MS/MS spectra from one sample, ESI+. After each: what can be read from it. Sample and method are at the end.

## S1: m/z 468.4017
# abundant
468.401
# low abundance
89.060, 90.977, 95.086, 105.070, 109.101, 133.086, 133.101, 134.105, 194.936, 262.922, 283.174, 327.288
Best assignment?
Composition C26H55NNaO4+; not identified further. Another ion of the same compound would help confirm this. Elutes at 2.4 min. Collision energy 25.

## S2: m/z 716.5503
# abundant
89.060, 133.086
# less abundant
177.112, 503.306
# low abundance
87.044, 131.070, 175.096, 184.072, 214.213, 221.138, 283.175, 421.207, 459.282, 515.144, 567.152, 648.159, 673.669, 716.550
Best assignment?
Ion C36H78NO12+, likely [M+NH4]+ of C36H74O12; structure open. Likely class: Organooxygen compounds. (p = 0.76). Elutes at 2.3 min. Collision energy 25.
Fragment ions: m/z 716.550 C36H78NO12+ precursor; m/z 503.306 C22H47O12+; m/z 221.138 C10H21O5+; m/z 177.112 C8H17O4+; m/z 133.086 C6H13O3+; m/z 131.070 C6H11O3+; m/z 89.060 C4H9O2+; m/z 87.044 C4H7O2+
Candidates for C36H74O12 [M+NH4]+, with the chance of each: CCCCCCCCCCCCCCOCCOCCOCCOCCOCCOCCOCCOCCOCCOCCOCCO (0.46); other (0.54)

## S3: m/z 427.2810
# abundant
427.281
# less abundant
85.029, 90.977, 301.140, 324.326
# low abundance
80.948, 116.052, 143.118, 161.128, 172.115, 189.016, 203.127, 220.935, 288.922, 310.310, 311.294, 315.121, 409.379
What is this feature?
Low-mass fragments fit 161.128 C7H17N2O2+, 143.118 C7H15N2O+, 85.029 C4H5O2+. No confident formula. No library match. Elutes at 2.4 min. Collision energy 25.

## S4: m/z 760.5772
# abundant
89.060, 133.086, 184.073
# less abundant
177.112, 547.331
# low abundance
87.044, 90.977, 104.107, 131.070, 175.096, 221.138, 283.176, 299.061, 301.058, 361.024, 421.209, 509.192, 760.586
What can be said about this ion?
Low-mass fragments fit 133.086 C6H13O3+, 131.070 C6H11O3+, 89.060 C4H9O2+, 87.044 C4H7O2+. Often a marker: 133.086 (polyethylene glycol unit), 89.060 (polyethylene glycol unit); isomers are possible. No confident formula. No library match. Elutes at 2.3 min. Collision energy 25.

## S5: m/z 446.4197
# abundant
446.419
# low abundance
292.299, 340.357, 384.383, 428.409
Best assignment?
Ion C26H56NO4+, likely [M+H]+ of C26H55NO4; structure open. Elutes at 2.4 min. Collision energy 25.

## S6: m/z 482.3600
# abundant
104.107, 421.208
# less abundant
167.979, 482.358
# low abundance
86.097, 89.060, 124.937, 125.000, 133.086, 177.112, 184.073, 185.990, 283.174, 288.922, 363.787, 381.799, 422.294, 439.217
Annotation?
Likely the lipid LPC O-16:0 (C24H52NO6P, [M+H]+). The spectrum may be mixed. Elutes at 2.3 min. Collision energy 25.

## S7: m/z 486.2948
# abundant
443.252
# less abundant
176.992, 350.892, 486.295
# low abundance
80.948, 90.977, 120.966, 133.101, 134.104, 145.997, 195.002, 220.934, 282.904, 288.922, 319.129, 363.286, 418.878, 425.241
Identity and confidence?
A weak lead: LPE O-18:2, C23H46NO6P, [M+Na]+. (p = 0.57). Elutes at 2.4 min. Collision energy 25.
Fragment ions: m/z 486.295 C23H46NNaO6P+ precursor; m/z 443.252 C21H41NaO6P+ (C2H5N lost); m/z 195.002 C3H9NaO6P+; m/z 176.992 C3H7NaO5P+; m/z 145.997 C2H6NNaO3P+; m/z 133.101 C10H13+

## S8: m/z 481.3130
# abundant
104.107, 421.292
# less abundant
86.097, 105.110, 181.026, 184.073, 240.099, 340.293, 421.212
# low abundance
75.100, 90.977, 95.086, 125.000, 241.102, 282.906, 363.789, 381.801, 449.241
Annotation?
Mass differences fit C2H4O2 to 421.292. Low-mass fragments fit 104.107 C5H14NO+, 95.086 C7H11+, 86.097 C5H12N+. Often a marker: 104.107 (choline); isomers are possible. No confident formula. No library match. The spectrum may be mixed. Elutes at 2.3 min. Collision energy 25.

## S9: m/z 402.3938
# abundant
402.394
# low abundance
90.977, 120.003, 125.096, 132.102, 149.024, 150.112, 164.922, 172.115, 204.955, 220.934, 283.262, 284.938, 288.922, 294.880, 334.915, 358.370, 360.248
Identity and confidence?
Composition C24H52NO3+; not identified further. A better scan would help confirm this. Elutes at 2.4 min. Collision energy 25.

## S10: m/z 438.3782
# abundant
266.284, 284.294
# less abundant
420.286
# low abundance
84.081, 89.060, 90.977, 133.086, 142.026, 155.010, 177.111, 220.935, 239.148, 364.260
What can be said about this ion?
Tentative composition C23H52NO6+. The call may need more than this one scan. The spectrum may be mixed. Elutes at 2.3 min. Collision energy 25.

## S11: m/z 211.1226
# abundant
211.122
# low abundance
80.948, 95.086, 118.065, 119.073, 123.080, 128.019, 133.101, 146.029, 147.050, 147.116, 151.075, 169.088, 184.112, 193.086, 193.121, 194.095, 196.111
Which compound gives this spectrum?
Tentative composition C14H15N2+. Elutes at 2.4 min. Collision energy 25.

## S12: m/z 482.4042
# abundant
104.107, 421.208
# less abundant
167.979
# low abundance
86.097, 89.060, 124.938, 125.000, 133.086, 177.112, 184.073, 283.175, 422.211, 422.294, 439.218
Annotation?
Tentative composition C25H56NO7+. A better scan would help confirm this. (p = 0.74) The spectrum may be mixed. Elutes at 2.3 min. Collision energy 25.
Fragment ions: m/z 283.175 C12H27O7+

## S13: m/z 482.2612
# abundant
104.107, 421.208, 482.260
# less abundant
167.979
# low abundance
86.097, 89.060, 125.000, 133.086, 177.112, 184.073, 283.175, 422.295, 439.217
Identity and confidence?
Low-mass fragments fit 133.086 C6H13O3+, 104.107 C5H14NO+, 89.060 C4H9O2+. Often a marker: 104.107 (choline); isomers are possible. No confident formula. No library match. The spectrum may be mixed. Elutes at 2.3 min. Collision energy 25.

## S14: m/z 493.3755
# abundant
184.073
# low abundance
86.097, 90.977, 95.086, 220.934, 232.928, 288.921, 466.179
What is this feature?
Tentative composition C25H54N2O5P+. (p = 0.56). Elutes at 2.3 min. Collision energy 25.
Fragment ions: m/z 184.073 C5H15NO4P+
Candidates for C25H53N2O5P [M+H]+, with the chance of each: CCCCCCCCCCCCCCCCCC(=O)NCCOP(=O)([O-])OCC[N+](C)(C)C (0.16); CCCCCCCCCCCCCC(=O)NC(CCCC)COP(=O)([O-])OCC[N+](C)(C)C (0.06); CCCCCCCCCC(=O)NC(CCCCCCCC)COP(=O)([O-])OCC[N+](C)(C)C (in silico) (0.04); other (0.74)

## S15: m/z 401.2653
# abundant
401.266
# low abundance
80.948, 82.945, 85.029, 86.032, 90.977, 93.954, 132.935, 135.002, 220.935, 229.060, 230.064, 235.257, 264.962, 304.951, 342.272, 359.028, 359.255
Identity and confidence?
Low-mass fragments fit 85.029 C4H5O2+. Formula candidates: C23H38NaO4+, score 0.18. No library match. Elutes at 2.3 min. Collision energy 25.

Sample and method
Organism or sample type: Homo sapiens
Instrument: ABI Sciex 6600 TripleTOF
Material: Cultured cells
Strain: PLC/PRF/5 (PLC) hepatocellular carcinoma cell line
Genotype: wild type
Sample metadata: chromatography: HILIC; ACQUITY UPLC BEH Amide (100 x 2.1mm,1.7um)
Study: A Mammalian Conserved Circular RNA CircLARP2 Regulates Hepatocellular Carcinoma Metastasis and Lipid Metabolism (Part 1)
